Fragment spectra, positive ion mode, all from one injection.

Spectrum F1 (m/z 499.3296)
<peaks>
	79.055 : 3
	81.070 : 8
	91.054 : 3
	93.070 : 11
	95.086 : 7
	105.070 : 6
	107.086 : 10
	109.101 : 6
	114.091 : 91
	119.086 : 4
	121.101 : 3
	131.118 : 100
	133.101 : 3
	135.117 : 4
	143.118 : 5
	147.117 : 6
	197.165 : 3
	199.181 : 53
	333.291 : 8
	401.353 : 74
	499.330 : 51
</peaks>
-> Mass differences fit H3PO4 to 401.353. Fragments with one fitting formula: 147.117 C11H15+, 131.118 C6H15N2O+, 114.091 C6H12NO+, 109.101 C8H13+, 107.086 C8H11+, 105.070 C8H9+, 95.086 C7H11+, 93.070 C7H9+, 81.070 C6H9+. Ranked ion formulas (unconfirmed): C26H48N2O5P+ (100% of fragment height). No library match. Retention 420 s.

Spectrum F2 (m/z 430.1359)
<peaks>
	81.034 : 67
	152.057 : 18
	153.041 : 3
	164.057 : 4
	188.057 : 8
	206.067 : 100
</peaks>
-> Fragments with one fitting formula: 81.034 C5H5O+. No formula scored well. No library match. Retention 387 s.

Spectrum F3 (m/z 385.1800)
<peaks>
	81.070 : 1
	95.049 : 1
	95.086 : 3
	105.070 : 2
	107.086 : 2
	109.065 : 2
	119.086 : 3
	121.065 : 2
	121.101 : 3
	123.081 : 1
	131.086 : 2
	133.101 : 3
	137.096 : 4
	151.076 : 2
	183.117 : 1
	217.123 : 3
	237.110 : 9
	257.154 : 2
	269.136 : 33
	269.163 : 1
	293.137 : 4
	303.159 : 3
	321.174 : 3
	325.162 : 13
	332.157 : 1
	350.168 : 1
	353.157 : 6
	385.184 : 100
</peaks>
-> Fragments with one fitting formula: 137.096 C9H13O+, 119.086 C9H11+, 109.065 C7H9O+, 107.086 C8H11+, 105.070 C8H9+, 95.086 C7H11+. No formula scored well. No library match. Retention 381 s.

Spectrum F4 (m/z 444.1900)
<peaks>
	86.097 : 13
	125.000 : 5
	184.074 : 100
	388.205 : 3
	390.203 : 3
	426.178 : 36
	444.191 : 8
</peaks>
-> Fragments with one fitting formula: 86.097 C5H12N+. Ranked ion formulas (unconfirmed): C19H31N3O7P+ (89% of fragment height). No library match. Retention 388 s.

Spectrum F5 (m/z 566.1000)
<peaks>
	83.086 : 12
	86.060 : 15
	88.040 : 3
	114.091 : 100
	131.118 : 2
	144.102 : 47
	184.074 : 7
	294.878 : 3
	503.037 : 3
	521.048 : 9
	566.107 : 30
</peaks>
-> Fragments with one fitting formula: 144.102 C7H14NO2+, 114.091 C6H12NO+, 86.060 C4H8NO+, 83.086 C6H11+. No formula scored well. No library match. Retention 382 s.

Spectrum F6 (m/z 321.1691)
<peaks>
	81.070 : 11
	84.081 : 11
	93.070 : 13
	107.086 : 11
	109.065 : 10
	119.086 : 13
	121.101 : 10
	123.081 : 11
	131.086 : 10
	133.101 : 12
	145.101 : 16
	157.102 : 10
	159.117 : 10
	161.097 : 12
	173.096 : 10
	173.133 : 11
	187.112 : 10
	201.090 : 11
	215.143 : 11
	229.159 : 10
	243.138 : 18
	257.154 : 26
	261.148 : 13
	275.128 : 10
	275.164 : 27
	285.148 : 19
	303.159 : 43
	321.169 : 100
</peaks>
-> Mass differences fit H2O to 303.159, 2 H2O to 285.148, CH2O2 to 275.164, CH2O2 + H2O to 257.154. Fragments with one fitting formula: 173.133 C13H17+, 159.117 C12H15+, 157.102 C12H13+, 131.086 C10H11+, 123.081 C8H11O+, 119.086 C9H11+, 109.065 C7H9O+, 107.086 C8H11+, 93.070 C7H9+, 84.081 C5H10N+, 81.070 C6H9+. Commonly read as 84.081 (lysine or pipecolate immonium), though other structures fit. No formula scored well. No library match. Retention 404 s.

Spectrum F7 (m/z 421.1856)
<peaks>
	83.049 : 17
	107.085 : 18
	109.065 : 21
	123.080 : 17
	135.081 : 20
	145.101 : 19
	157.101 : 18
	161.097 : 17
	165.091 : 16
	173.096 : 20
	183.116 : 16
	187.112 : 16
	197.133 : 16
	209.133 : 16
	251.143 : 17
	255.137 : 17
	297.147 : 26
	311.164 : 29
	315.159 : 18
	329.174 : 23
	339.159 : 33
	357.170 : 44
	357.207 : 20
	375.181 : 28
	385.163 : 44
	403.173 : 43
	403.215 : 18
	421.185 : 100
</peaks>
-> C22H29O8+; most likely C22H28O8 as [M+H]+. No structure assigned. Retention 380 s.
Peaks:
  421.185 C22H29O8+ precursor
  385.163 C22H25O6+
  375.181 C21H27O6+
  357.170 C21H25O5+
  339.159 C21H23O4+
  329.174 C20H25O4+
  315.159 C19H23O4+
  311.164 C20H23O3+
  297.147 C19H21O3+
  255.137 C17H19O2+
  251.143 C18H19O+
  209.133 C16H17+
  197.133 C15H17+
  187.112 C13H15O+
  183.116 C14H15+
  173.096 C12H13O+
  165.091 C10H13O2+
  161.097 C11H13O+
  157.101 C12H13+
  135.081 C9H11O+
  123.080 C8H11O+
  109.065 C7H9O+
  107.085 C8H11+
  83.049 C5H7O+
Candidates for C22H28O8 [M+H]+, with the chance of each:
  0.10 CC1CC12C(=O)C1=C(C(=O)C2O)C2(C)CCCC(C)(CC(=O)O)C2C(O)C1OC=O
  0.90 not listed

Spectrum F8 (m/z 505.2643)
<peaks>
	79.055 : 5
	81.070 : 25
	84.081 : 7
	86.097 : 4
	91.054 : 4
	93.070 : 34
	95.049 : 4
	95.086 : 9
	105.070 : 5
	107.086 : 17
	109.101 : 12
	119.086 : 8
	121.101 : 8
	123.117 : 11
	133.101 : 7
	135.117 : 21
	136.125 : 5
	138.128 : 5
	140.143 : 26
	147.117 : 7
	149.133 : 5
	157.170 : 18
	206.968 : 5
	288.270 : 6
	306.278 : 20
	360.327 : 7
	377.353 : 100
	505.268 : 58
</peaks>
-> Fragments with one fitting formula: 157.170 C9H21N2+, 147.117 C11H15+, 140.143 C9H18N+, 135.117 C10H15+, 123.117 C9H15+, 119.086 C9H11+, 109.101 C8H13+, 107.086 C8H11+, 105.070 C8H9+, 95.086 C7H11+, 93.070 C7H9+, 84.081 C5H10N+, 81.070 C6H9+, 79.055 C6H7+. No formula scored well. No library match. Retention 423 s.

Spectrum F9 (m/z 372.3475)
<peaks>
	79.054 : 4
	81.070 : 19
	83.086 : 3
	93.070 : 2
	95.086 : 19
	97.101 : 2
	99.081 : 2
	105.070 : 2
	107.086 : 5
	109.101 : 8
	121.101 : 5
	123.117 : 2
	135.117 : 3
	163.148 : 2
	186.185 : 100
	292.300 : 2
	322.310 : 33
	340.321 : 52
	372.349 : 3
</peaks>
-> Tentatively the lipid Cer 22:0;O2 (C22H45NO3, [M+H]+). Retention 418 s.
Peaks:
  372.349 C22H46NO3+ precursor
  340.321 C21H42NO2+
  322.310 C21H40NO+
  186.185 C11H24NO+
  109.101 C8H13+
  107.086 C8H11+
  95.086 C7H11+
  81.070 C6H9+

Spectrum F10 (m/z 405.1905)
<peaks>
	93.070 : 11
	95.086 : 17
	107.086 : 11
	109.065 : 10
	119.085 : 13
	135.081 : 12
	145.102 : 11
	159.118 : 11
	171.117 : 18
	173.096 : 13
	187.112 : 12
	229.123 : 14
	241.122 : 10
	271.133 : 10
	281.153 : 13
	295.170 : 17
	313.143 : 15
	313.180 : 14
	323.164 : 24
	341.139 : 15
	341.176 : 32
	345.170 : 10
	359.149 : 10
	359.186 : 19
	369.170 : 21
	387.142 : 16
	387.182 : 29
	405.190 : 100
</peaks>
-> C22H29O7+; most likely C22H28O7 as [M+H]+. No structure assigned. Retention 383 s.
Peaks:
  405.190 C22H29O7+ precursor
  369.170 C22H25O5+
  359.186 C21H27O5+
  359.149 C20H23O6+
  345.170 C20H25O5+
  341.176 C21H25O4+
  341.139 C20H21O5+
  323.164 C21H23O3+
  313.180 C20H25O3+
  313.143 C19H21O4+
  295.170 C20H23O2+
  281.153 C19H21O2+
  271.133 C17H19O3+
  241.122 C16H17O2+
  229.123 C15H17O2+
  187.112 C13H15O+
  173.096 C12H13O+
  171.117 C13H15+
  159.118 C12H15+
  135.081 C9H11O+
  119.085 C9H11+
  109.065 C7H9O+
  107.086 C8H11+
  95.086 C7H11+
  93.070 C7H9+

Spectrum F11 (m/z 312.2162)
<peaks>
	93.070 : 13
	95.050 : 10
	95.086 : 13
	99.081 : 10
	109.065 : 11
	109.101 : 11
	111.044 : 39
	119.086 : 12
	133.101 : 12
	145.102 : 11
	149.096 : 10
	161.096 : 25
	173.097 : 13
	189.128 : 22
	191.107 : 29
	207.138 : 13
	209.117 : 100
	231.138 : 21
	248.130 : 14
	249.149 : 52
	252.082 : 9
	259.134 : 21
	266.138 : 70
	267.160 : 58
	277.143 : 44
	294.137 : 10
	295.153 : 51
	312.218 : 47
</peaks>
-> Ion formula probably C17H30NO4+. A better scan would help confirm this. Retention 396 s.
Peaks:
  312.218 C17H30NO4+ precursor
  267.160 C15H23O4+
  249.149 C15H21O3+
  231.138 C15H19O2+
  209.117 C12H17O3+
  207.138 C13H19O2+
  161.096 C11H13O+
  149.096 C10H13O+
  119.086 C9H11+
  111.044 C6H7O2+
  109.101 C8H13+
  109.065 C7H9O+
  99.081 C6H11O+
  95.086 C7H11+
  95.050 C6H7O+
  93.070 C7H9+

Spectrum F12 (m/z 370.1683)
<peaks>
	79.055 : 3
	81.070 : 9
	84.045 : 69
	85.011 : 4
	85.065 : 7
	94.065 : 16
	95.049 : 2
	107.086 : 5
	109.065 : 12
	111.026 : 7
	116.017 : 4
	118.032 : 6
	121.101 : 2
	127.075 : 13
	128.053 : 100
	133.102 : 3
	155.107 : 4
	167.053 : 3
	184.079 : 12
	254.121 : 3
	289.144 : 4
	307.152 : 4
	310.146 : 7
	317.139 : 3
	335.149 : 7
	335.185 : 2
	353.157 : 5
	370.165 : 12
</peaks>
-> C18H28NO5S+; most likely C18H27NO5S as [M+H]+. No structure assigned. Retention 374 s.
Peaks:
  370.165 C18H28NO5S+ precursor
  184.079 C9H14NOS+
  128.053 C6H10NS+
  127.075 C7H11O2+
  118.032 C4H8NOS+
  111.026 C6H7S+
  109.065 C7H9O+
  107.086 C8H11+
  94.065 C6H8N+
  85.065 C5H9O+
  85.011 C4H5S+
  84.045 C4H6NO+
  81.070 C6H9+

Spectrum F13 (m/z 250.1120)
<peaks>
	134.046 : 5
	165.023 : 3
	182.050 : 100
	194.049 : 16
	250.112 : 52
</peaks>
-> Tentatively N-(3-methylbut-2-enyl)-2-methylsulfanyl-7H-purin-6-amine, CSc1nc(NCC=C(C)C)c2[nH]cnc2n1 (C11H15N5S, [M+H]+). Retention 425 s.
Peaks:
  250.112 C11H16N5S+ precursor
  194.049 C7H8N5S+
  182.050 C6H8N5S+
  134.046 C5H4N5+
Candidates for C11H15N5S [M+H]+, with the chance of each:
  0.61 N-(3-methylbut-2-enyl)-2-methylsulfanyl-7H-purin-6-amine, CSc1nc(NCC=C(C)C)c2[nH]cnc2n1
  0.39 not listed

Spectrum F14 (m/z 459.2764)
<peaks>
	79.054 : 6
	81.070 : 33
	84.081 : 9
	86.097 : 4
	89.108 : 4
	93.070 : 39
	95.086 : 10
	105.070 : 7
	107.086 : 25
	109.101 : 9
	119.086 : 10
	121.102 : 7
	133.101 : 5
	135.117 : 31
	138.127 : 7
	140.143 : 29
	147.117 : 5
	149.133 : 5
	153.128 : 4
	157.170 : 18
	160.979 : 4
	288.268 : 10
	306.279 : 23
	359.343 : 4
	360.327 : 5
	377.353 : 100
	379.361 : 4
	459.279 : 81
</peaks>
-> Fragments with one fitting formula: 157.170 C9H21N2+, 147.117 C11H15+, 140.143 C9H18N+, 138.127 C9H16N+, 135.117 C10H15+, 119.086 C9H11+, 109.101 C8H13+, 107.086 C8H11+, 105.070 C8H9+, 95.086 C7H11+, 93.070 C7H9+, 84.081 C5H10N+, 81.070 C6H9+, 79.054 C6H7+. No formula scored well. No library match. Retention 406 s.

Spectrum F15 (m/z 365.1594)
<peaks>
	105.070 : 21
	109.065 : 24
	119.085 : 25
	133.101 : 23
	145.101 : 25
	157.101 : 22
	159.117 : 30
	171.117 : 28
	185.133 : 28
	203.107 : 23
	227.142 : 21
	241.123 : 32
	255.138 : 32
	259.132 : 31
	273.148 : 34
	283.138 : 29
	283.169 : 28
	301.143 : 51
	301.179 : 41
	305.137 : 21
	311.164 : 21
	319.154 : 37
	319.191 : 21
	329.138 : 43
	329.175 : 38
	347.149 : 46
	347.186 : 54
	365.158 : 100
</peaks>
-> C19H25O7+; most likely C19H24O7 as [M+H]+. No structure assigned. Retention 378 s.
Peaks:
  365.158 C19H25O7+ precursor
  347.149 C19H23O6+
  329.138 C19H21O5+
  319.154 C18H23O5+
  301.143 C18H21O4+
  273.148 C17H21O3+
  255.138 C17H19O2+
  241.123 C16H17O2+
  227.142 C16H19O+
  203.107 C13H15O2+
  185.133 C14H17+
  171.117 C13H15+
  159.117 C12H15+
  157.101 C12H13+
  119.085 C9H11+
  109.065 C7H9O+
  105.070 C8H9+

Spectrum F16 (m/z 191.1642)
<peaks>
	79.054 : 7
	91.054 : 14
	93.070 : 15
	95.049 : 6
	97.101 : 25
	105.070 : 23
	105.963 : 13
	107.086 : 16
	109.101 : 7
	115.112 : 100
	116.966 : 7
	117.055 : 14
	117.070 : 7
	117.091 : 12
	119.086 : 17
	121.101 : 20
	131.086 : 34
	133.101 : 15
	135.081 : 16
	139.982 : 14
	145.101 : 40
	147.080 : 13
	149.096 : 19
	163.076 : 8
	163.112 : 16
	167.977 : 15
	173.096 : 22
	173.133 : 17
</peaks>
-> Ion formula probably C10H23O3+. Retention 410 s.

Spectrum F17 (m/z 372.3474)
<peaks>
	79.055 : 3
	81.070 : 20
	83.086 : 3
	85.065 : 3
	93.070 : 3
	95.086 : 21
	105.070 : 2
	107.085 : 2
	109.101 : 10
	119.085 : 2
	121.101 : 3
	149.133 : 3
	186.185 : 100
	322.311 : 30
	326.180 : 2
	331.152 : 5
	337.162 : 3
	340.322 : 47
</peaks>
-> Tentatively the lipid Cer 22:0;O2 (C22H45NO3, [M+H]+). Retention 439 s.
Peaks:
  340.322 C21H42NO2+
  322.311 C21H40NO+
  186.185 C11H24NO+
  109.101 C8H13+
  95.086 C7H11+
  81.070 C6H9+

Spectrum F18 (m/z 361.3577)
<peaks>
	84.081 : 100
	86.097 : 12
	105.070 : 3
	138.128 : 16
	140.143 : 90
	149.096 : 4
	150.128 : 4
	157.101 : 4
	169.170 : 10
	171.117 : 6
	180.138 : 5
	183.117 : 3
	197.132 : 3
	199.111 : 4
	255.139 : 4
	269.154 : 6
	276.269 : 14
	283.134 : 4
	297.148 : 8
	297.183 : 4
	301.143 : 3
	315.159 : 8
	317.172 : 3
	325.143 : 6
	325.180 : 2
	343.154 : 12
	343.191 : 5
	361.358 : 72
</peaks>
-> C24H45N2+; most likely C24H44N2 as [M+H]+. No structure assigned. Retention 420 s.
Peaks:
  361.358 C24H45N2+ precursor
  276.269 C19H34N+
  171.117 C13H15+
  169.170 C10H21N2+
  140.143 C9H18N+
  138.128 C9H16N+
  86.097 C5H12N+
  84.081 C5H10N+

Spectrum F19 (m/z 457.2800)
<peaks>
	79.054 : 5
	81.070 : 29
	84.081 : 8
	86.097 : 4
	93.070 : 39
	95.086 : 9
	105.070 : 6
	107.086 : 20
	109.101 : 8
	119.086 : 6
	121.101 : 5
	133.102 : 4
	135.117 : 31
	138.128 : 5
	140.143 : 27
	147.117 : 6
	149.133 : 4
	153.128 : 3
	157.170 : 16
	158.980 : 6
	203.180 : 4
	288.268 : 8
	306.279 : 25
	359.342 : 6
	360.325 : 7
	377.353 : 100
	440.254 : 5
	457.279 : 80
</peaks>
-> Fragments with one fitting formula: 157.170 C9H21N2+, 147.117 C11H15+, 140.143 C9H18N+, 138.128 C9H16N+, 135.117 C10H15+, 119.086 C9H11+, 109.101 C8H13+, 107.086 C8H11+, 105.070 C8H9+, 95.086 C7H11+, 93.070 C7H9+, 84.081 C5H10N+, 81.070 C6H9+. No formula scored well. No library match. Retention 407 s.

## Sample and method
Source given for the study: environmental samples
MS platform: Q Exactive
Preparation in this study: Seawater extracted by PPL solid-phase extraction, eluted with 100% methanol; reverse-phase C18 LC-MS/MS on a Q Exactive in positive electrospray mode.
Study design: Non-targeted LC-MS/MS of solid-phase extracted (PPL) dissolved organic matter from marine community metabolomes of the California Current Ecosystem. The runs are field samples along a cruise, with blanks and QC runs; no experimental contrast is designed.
Material: seawater dissolved organic matter
Latitude and longitude as deposited: 34.85 N, 121.58 W
Extract: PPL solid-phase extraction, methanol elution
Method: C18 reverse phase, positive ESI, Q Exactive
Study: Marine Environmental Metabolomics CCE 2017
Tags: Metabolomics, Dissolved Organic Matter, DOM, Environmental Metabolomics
